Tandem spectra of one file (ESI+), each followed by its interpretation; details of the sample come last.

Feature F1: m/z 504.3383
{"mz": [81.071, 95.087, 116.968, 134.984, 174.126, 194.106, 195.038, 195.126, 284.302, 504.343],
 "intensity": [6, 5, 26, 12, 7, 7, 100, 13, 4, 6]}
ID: Fragments with one fitting formula: 95.087 C7H11+, 81.071 C6H9+. No formula scored well. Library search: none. Observed at 9.4 min.

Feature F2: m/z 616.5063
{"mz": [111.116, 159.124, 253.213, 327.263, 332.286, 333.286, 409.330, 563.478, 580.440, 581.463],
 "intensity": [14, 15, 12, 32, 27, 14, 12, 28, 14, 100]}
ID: Fragments with one fitting formula: 111.116 C8H15+. No formula scored well. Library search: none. Observed at 9.4 min.

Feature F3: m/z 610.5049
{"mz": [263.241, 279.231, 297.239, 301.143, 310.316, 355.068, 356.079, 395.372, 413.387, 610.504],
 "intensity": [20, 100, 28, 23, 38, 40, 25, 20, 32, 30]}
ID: Ion formula probably C36H68NO6+. Observed at 9.5 min.

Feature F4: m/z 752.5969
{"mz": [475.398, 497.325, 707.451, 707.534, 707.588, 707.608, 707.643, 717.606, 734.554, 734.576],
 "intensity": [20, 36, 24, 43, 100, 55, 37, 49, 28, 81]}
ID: No formula scored well. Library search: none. Observed at 9.6 min.

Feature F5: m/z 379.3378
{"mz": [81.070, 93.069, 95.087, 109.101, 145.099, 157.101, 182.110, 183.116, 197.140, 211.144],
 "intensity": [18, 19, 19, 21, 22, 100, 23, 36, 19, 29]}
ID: Tentative formulas, best first: C28H43+ 0.58. If C28H43+: assigned ions: 183.116 C14H15+, 157.101 C12H13+, 109.101 C8H13+, 95.087 C7H11+, 93.069 C7H9+, 81.070 C6H9+. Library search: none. Observed at 9.6 min.

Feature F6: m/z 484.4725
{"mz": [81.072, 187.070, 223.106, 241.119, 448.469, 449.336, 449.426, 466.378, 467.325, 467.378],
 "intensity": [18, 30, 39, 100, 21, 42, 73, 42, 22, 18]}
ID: Fragments with one fitting formula: 81.072 C6H9+. No formula scored well. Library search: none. Observed at 9.7 min.

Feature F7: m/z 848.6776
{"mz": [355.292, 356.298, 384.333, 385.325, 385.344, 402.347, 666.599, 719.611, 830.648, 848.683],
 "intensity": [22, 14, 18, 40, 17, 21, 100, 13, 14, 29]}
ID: Ion formula probably C54H90NO6+. (p = 0.53). Observed at 9.7 min.
Fragment ions: 848.683: C54H90NO6+ precursor; 719.611: C52H79O+; 385.344: C27H45O+; 356.298: C24H38NO+

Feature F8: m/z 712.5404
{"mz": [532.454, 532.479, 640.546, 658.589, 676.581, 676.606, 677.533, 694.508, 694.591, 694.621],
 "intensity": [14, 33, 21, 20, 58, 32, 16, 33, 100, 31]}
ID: Mass differences fit C6H12O6 to 532.479. No formula scored well. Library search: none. Observed at 9.7 min.

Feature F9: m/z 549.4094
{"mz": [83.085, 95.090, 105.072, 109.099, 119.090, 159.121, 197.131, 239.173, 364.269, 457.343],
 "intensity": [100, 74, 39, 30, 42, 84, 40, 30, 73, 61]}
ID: Fragments with one fitting formula: 83.085 C6H11+. No formula scored well. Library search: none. Observed at 9.7 min.

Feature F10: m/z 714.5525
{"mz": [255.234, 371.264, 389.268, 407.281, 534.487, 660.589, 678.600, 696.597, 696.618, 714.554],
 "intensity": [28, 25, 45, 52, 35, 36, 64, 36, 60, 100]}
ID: Ion formula probably C40H76NO9+. Observed at 9.7 min.

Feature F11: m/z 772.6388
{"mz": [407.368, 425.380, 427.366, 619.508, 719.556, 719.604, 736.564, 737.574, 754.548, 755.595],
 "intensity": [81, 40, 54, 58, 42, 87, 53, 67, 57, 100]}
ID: No formula scored well. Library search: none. Observed at 9.7 min.

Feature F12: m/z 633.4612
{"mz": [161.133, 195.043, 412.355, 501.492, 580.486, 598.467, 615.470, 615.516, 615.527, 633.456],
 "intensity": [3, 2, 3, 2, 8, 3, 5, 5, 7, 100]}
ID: Fragments with one fitting formula: 161.133 C12H17+. No formula scored well. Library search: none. Observed at 9.7 min.

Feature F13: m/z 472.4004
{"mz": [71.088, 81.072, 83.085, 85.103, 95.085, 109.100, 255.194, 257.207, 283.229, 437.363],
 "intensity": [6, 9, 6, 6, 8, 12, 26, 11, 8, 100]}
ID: Ion formula probably C27H54NO5+. Observed at 9.8 min.
Fragment ions: 437.363: C27H49O4+ (H2O + NH3 lost); 283.229: C17H31O3+; 255.194: C15H27O3+; 109.100: C8H13+; 95.085: C7H11+; 83.085: C6H11+

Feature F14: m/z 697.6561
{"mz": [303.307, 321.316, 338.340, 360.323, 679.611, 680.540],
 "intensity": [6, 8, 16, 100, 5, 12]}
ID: A weak lead: FA 22:1 amide, C22H43NO, [2M+Na]+. This ion alone may not settle the call. (p = 0.88). Observed at 9.8 min.
Fragment ions: 360.323: C22H43NNaO+; 338.340: C22H44NO+; 303.307: C22H39+

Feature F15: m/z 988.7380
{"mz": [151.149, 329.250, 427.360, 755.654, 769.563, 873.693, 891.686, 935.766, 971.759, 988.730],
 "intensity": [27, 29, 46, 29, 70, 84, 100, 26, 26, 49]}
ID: Fragments with one fitting formula: 151.149 C11H19+. No formula scored well. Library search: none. Observed at 9.8 min.

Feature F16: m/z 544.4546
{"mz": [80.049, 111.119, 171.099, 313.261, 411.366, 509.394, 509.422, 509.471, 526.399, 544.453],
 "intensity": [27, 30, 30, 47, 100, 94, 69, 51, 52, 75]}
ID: Mass differences fit H2O + NH3 to 509.422. Fragments with one fitting formula: 111.119 C8H15+. No formula scored well. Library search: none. Observed at 9.9 min.

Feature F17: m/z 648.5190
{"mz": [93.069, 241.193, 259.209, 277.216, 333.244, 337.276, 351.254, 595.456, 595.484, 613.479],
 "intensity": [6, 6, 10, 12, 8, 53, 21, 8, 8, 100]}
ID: Ion formula probably C39H70NO6+. Observed at 9.9 min.
Fragment ions: 613.479: C39H65O5+ (H2O + NH3 lost); 351.254: C21H35O4+; 337.276: C21H37O3+; 333.244: C21H33O3+; 277.216: C18H29O2+; 259.209: C18H27O+; 93.069: C7H9+

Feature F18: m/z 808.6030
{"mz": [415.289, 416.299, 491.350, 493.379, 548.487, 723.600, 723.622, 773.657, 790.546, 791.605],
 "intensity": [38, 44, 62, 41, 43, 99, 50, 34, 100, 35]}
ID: No formula scored well. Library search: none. Observed at 10.0 min.

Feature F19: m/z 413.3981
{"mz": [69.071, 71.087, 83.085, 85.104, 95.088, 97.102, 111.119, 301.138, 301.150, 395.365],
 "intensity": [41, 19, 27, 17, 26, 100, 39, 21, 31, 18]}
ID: Fragments with one fitting formula: 97.102 C7H13+, 83.085 C6H11+, 71.087 C5H11+, 69.071 C5H9+. No formula scored well. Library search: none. Observed at 10.1 min.

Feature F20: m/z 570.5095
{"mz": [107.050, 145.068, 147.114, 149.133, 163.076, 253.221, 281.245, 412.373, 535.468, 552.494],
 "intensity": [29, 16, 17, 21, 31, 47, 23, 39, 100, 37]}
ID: Fragments with one fitting formula: 149.133 C11H17+. No formula scored well. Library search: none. Observed at 10.1 min.

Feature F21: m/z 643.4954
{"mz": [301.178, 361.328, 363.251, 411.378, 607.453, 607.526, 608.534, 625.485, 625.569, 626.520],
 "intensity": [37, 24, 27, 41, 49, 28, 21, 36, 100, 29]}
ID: Ion formula probably C40H67O6+. Observed at 10.1 min.

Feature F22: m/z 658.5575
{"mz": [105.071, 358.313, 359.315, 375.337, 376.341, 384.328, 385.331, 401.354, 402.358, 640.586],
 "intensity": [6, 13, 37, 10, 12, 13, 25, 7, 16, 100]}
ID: Ion formula C40H77KNO3+; adduct and structure open. This ion alone may not settle the call. Much of the strong signal is not assigned to this ion. Observed at 10.1 min.

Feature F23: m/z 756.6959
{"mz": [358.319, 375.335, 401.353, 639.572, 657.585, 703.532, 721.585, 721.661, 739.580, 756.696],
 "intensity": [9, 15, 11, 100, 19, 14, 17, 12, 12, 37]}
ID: Mass differences fit H2O + NH3 to 721.661. No formula scored well. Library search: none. Observed at 10.1 min.

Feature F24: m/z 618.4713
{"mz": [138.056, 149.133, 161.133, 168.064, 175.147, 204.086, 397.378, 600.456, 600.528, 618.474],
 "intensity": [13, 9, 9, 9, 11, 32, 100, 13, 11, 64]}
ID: Ion formula C37H64NO6+; adduct and structure open. A better scan would help confirm this. Observed at 10.1 min.

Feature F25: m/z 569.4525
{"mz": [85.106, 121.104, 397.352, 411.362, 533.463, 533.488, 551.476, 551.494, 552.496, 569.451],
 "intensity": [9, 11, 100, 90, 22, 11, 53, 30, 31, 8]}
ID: No formula scored well. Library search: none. Observed at 10.1 min.

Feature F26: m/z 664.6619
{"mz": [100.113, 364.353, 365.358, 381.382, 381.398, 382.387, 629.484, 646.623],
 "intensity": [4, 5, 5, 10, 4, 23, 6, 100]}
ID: Tentative formulas, best first: C43H86NO3+ 0.58. If right, neutral C43H85NO3, [M+H]+. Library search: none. Observed at 10.1 min.

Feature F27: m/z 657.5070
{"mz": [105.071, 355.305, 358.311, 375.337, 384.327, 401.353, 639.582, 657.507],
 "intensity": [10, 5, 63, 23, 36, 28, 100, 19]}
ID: Ion formula C39H70NaO6+; adduct and structure open. This ion alone may not settle the call. Much of the strong signal is not assigned to this ion. Observed at 10.2 min.

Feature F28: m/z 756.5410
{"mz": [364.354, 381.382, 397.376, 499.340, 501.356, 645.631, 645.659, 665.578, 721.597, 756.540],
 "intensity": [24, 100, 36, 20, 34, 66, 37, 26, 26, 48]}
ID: No formula scored well. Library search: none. Observed at 10.2 min.

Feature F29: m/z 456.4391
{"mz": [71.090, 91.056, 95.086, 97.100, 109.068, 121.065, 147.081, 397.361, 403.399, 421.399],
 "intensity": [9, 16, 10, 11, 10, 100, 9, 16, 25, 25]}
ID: Fragments with one fitting formula: 95.086 C7H11+. Tentative formulas, best first: C28H58NO3+ 0.24. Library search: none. Observed at 10.2 min.

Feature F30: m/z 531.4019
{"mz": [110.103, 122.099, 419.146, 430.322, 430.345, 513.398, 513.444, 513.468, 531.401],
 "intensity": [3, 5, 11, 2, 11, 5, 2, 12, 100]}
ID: Ion formula C31H56NaO5+; adduct and structure open. This ion alone may not settle the call. Observed at 10.2 min.

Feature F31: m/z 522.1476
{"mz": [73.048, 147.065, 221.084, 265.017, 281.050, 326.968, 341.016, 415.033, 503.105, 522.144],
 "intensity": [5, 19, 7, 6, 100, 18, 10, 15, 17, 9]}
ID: Reads as siloxane background ion. (p = 0.95). Observed at 10.3 min.

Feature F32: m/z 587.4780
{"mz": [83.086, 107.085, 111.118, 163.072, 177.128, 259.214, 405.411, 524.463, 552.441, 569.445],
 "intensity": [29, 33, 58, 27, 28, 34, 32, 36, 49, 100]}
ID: Mass differences fit H2O + NH3 to 552.441. Fragments with one fitting formula: 111.118 C8H15+, 83.086 C6H11+. Tentative formulas, best first: C36H63N2O4+ 0.14. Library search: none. Observed at 10.3 min.

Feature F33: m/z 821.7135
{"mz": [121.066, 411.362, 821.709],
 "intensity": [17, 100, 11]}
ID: Ion formula probably C58H93O2+. (p = 0.76). Observed at 10.3 min.
Fragment ions: 821.709: C58H93O2+ precursor; 411.362: C29H47O+; 121.066: C8H9O+

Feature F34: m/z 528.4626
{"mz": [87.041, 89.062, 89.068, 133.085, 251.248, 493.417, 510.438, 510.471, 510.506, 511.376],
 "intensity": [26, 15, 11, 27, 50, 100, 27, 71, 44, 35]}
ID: No formula scored well. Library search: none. Observed at 10.4 min.

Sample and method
Source given for the study: unidentified soil organisms
MS platform: TripleTOF 5600
Material: soil
Method: positive mode, TripleTOF 5600
Dataset: Nitrogen deposition soil samples
Keywords: untargeted soil metabolomics
